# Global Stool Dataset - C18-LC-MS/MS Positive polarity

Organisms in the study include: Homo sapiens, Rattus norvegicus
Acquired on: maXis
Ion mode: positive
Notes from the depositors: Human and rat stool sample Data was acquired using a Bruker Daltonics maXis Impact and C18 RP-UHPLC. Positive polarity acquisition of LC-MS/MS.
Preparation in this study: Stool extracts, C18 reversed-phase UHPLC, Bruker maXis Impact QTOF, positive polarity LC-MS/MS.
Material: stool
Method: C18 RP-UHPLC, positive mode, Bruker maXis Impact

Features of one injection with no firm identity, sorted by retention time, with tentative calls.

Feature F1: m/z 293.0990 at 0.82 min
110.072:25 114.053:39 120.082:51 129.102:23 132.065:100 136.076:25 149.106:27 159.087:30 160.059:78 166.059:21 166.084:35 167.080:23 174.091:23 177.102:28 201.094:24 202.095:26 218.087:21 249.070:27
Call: Tentatively EDTA, O=C(O)CN(CCN(CC(=O)O)CC(=O)O)CC(=O)O (C10H16N2O8, [M+H]+). Likely class: Carboxylic acids and derivatives. (p = 0.58).
Fragment ions: 120.082 = C8H10N+ loss of C2H7NO8; 129.102 = C6H13N2O+ loss of C4H4O7; 132.065 = C5H10NO3+ loss of C5H7NO5; 136.076 = C8H10NO+ loss of C2H7NO7; 160.059 = C6H10NO4+ loss of C4H7NO4; 249.070 = C8H13N2O7+ loss of C2H4O
Possible structures for C10H16N2O8 [M+H]+ (probability): EDTA, O=C(O)CN(CCN(CC(=O)O)CC(=O)O)CC(=O)O (58%); not listed (42%)

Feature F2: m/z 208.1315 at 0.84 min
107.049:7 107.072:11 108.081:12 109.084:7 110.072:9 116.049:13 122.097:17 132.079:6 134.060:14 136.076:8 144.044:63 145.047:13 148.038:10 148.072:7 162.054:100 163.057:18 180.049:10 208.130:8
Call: Ion formula C12H18NO2+; adduct and structure open. Much of the strong signal is not assigned to this ion.

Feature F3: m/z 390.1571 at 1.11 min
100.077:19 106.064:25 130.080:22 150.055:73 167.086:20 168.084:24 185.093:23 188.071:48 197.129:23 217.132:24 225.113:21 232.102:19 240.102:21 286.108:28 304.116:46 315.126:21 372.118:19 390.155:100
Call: Neutral losses: C2H5NO2 to 315.126.
